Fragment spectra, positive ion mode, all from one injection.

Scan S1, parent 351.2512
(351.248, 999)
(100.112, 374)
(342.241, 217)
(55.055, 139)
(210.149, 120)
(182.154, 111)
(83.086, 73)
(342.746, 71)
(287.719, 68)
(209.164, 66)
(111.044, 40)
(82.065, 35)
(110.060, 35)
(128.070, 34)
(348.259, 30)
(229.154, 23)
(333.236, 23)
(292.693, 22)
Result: By mass alone: 111.044 C6H7O2+, 100.112 C6H14N+, 83.086 C6H11+, 82.065 C5H8N+, 55.055 C4H7+. No confident formula. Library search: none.

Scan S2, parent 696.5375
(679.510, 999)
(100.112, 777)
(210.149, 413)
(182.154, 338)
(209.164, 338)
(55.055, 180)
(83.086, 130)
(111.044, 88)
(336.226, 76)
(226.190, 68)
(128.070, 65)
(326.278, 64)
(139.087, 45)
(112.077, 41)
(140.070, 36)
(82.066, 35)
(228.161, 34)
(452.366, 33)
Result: Tentatively O=C1CCCCC(=O)NCCCCCCNC(=O)CCCCC(=O)NCCCCCCNC(=O)CCCCC(=O)NCCCCCCN1 (C36H66N6O6, [M+NH4]+).
Assigned peaks: 55.055: C4H7+; 83.086: C6H11+; 100.112: C6H14N+; 111.044: C6H7O2+; 112.077: C6H10NO+; 139.087: C7H11N2O+; 182.154: C11H20NO+; 209.164: C12H21N2O+; 210.149: C12H20NO2+; 679.510: C36H67N6O6+ (NH3 lost)
Candidates for C36H66N6O6 [M+NH4]+, with the chance of each: O=C1CCCCC(=O)NCCCCCCNC(=O)CCCCC(=O)NCCCCCCNC(=O)CCCCC(=O)NCCCCCCN1: 57%; none of these: 43%

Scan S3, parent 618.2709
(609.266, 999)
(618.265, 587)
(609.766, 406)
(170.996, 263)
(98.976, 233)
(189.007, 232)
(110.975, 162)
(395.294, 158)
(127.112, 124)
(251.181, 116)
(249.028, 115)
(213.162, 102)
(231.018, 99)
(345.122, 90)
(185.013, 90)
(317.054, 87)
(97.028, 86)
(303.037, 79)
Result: By mass alone: 127.112 C8H15O+, 97.028 C5H5O2+. No confident formula. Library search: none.

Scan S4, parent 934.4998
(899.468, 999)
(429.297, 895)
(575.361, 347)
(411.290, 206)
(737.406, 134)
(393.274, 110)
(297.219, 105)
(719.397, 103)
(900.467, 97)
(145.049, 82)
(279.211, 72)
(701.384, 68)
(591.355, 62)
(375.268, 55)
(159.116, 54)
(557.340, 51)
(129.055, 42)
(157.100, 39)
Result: Likely formula C45H72O19 ([M+NH4]+, ion C45H76NO19+). Likely class: Steroids and steroid derivatives.
Assigned peaks: 129.055: C6H9O3+; 145.049: C6H9O4+; 159.116: C12H15+; 279.211: C21H27+; 375.268: C27H35O+; 411.290: C27H39O3+; 575.361: C33H51O8+; 591.355: C33H51O9+; 899.468: C45H71O18+ (H2O + NH3 lost)
Candidates for C45H72O19 [M+NH4]+, with the chance of each: CC(CCC1(O)OC2CC3C4CC=C5CC(OC6OC(C)C(OC7OC(CO)C(O)C(O)C7O)C(O)C6O)CCC5(C)C4CC(=O)C3(C)C2C1C)COC1OC(CO)C(O)C(O)C1O: 30%; C=C(CCC1(O)OC2CC3C4CC=C5CC(OC6OC(CO)C(OC7OC(C)C(O)C(O)C7O)C(O)C6O)CC(O)C5(C)C4CCC3(C)C2C1C)COC1OC(CO)C(O)C(O)C1O: 8%; none of these: 62%

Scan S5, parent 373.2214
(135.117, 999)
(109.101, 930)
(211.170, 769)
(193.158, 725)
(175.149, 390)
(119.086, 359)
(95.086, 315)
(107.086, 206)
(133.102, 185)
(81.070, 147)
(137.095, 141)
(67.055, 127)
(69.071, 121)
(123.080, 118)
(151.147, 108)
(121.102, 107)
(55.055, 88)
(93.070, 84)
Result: Likely formula C19H32O7 ([M+H]+, ion C19H33O7+). Likely class: Fatty Acyls.
Assigned peaks: 55.055: C4H7+; 67.055: C5H7+; 69.071: C5H9+; 81.070: C6H9+; 93.070: C7H9+; 95.086: C7H11+; 107.086: C8H11+; 109.101: C8H13+; 119.086: C9H11+; 121.102: C9H13+; 123.080: C8H11O+; 133.102: C10H13+; 135.117: C10H15+; 137.095: C9H13O+; 151.147: C11H19+; 175.149: C13H19+; 193.158: C13H21O+; 211.170: C13H23O2+
Candidates for C19H32O7 [M+H]+, with the chance of each: CC1=CC(=O)CC(C)(C)C1CCC(C)OC1OC(CO)C(O)C(O)C1O: 12%; none of these: 88%

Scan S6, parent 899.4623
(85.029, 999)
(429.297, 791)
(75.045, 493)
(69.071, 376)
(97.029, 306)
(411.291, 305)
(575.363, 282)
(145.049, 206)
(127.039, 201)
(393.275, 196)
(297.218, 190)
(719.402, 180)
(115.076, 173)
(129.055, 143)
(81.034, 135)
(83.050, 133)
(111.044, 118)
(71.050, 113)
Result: Likely formula C45H70O18 ([M+H]+, ion C45H71O18+). Likely class: Steroids and steroid derivatives.
Assigned peaks: 69.071: C5H9+; 71.050: C4H7O+; 75.045: C3H7O2+; 81.034: C5H5O+; 83.050: C5H7O+; 85.029: C4H5O2+; 97.029: C5H5O2+; 111.044: C6H7O2+; 115.076: C6H11O2+; 127.039: C6H7O3+; 129.055: C6H9O3+; 145.049: C6H9O4+; 411.291: C27H39O3+; 575.363: C26H55O13+; 719.402: C39H59O12+
Candidates for C45H70O18 [M+H]+, with the chance of each: CC(C(=O)CCC(C)COC1OC(CO)C(O)C(O)C1O)=C1C(=O)CC2C3CC=C4CC(OC5OC(CO)C(O)C(O)C5OC5OC(C)C(O)C(O)C5O)CCC4(C)C3CCC12C: 14%; CC(C(=O)CCC(C)COC1OC(CO)C(O)C(O)C1O)=C1C(=O)CC2C3CC=C4CC(OC5OC(CO)C(OC6OC(C)C(O)C(O)C6O)C(O)C5O)CCC4(C)C3CCC12C: 14%; CC1CCC2(OC1)OC1CC3C4CC=C5CC(OC6OC(C(=O)O)C(O)C(O)C6OC6OC(CO)C(O)C(O)C6OC6OC(C)C(O)C(O)C6O)CCC5(C)C4CCC3(C)C1C2C: 6%; none of these: 66%

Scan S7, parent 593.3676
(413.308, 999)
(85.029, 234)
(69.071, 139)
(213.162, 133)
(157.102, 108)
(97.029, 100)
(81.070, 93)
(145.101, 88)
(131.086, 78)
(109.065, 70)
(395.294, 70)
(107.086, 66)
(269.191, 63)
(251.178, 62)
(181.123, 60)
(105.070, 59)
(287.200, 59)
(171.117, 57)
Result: Composition C33H53O9+; not identified further.

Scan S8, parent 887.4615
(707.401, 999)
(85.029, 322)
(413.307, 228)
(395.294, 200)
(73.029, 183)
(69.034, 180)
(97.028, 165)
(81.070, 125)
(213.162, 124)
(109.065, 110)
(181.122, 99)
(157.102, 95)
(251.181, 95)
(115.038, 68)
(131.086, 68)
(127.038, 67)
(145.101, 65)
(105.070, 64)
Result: Ion formula probably C44H71O18+.
Assigned peaks: 69.034: C4H5O+; 73.029: C3H5O2+; 81.070: C6H9+; 85.029: C4H5O2+; 97.028: C5H5O2+; 105.070: C8H9+; 109.065: C7H9O+; 115.038: C5H7O3+; 127.038: C6H7O3+; 131.086: C10H11+; 145.101: C11H13+; 157.102: C12H13+; 181.122: C11H17O2+; 251.181: C19H23+; 395.294: C27H39O2+; 413.307: C27H41O3+; 707.401: C38H59O12+

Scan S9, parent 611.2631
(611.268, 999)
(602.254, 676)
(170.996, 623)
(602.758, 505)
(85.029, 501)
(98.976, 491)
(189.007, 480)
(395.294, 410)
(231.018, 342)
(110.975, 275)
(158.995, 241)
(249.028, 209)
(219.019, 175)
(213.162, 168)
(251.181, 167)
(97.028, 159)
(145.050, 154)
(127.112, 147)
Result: By mass alone: 145.050 C6H9O4+, 127.112 C8H15O+, 85.029 C4H5O2+. No confident formula. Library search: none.

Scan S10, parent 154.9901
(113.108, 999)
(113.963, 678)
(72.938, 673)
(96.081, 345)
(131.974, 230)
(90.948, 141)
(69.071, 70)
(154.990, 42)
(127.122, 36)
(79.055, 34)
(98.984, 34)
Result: Reads as inorganic or metal-containing ion.

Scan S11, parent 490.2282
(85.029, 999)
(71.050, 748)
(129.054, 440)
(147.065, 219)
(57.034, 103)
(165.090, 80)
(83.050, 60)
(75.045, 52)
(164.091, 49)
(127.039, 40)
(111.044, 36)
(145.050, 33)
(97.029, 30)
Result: [M+NH4]+ of C22H32O11; a weak lead is Eugenol rutinoside, C=CCc1ccc(OC2OC(COC3OC(C)C(O)C(O)C3O)C(O)C(O)C2O)c(OC)c1 or something close to it.
Assigned peaks: 57.034: C3H5O+; 71.050: C4H7O+; 75.045: C3H7O2+; 83.050: C5H7O+; 85.029: C4H5O2+; 129.054: C6H9O3+; 147.065: C6H11O4+
Candidates for C22H32O11 [M+NH4]+, with the chance of each: Eugenol rutinoside, C=CCc1ccc(OC2OC(COC3OC(C)C(O)C(O)C3O)C(O)C(O)C2O)c(OC)c1: 35%; none of these: 65%

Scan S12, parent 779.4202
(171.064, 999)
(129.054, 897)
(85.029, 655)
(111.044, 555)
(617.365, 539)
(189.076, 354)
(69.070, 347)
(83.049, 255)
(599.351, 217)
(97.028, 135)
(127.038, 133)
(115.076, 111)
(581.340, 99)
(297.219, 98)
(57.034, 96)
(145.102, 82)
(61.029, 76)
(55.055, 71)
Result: Ion formula probably C41H63O14+. Likely class: Steroids and steroid derivatives.
Assigned peaks: 55.055: C4H7+; 57.034: C3H5O+; 61.029: C2H5O2+; 69.070: C5H9+; 83.049: C5H7O+; 85.029: C4H5O2+; 97.028: C5H5O2+; 111.044: C6H7O2+; 115.076: C6H11O2+; 127.038: C6H7O3+; 129.054: C6H9O3+; 145.102: C11H13+; 189.076: C8H13O5+
Candidates for C41H62O14 [M+H]+, with the chance of each: CC1OC(OC2C(O)C(C)OC(OC3C(O)C(C)OC(OC4CCC5(C)C(CCC6C5CCC5(C)C(C7=CC(=O)OC7)CCC65O)C4)C3O)C2O)C=CC1O: 14%; none of these: 86%

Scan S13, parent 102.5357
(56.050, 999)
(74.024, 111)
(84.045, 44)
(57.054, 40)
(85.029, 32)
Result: No confident formula. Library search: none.

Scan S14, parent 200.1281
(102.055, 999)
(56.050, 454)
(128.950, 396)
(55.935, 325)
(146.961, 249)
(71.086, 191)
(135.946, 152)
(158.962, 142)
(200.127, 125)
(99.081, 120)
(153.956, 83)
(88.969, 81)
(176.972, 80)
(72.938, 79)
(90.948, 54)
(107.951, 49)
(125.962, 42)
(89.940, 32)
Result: [M+H]+ of C10H17NO3; a weak lead is C6-homoserine lactone, CCCCCC(=O)NC1CCOC1=O or something close to it. Likely class: Carboxylic acids and derivatives.
Assigned peaks: 56.050: C3H6N+; 71.086: C5H11+; 99.081: C6H11O+; 102.055: C4H8NO2+ (C6H10O lost); 200.127: C10H18NO3+ precursor
Candidates for C10H17NO3 [M+H]+, with the chance of each: C6-homoserine lactone, CCCCCC(=O)NC1CCOC1=O: 45%; 4-methyl-N-[(3S)-2-oxooxolan-3-yl]pentanamide, CC(C)CCC(=O)NC1CCOC1=O: 5%; none of these: 50%

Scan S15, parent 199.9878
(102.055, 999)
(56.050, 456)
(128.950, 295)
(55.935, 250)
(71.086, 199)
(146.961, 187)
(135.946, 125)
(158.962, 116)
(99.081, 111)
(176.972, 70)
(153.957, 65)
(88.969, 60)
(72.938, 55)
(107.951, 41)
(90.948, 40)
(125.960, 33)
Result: No confident formula. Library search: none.
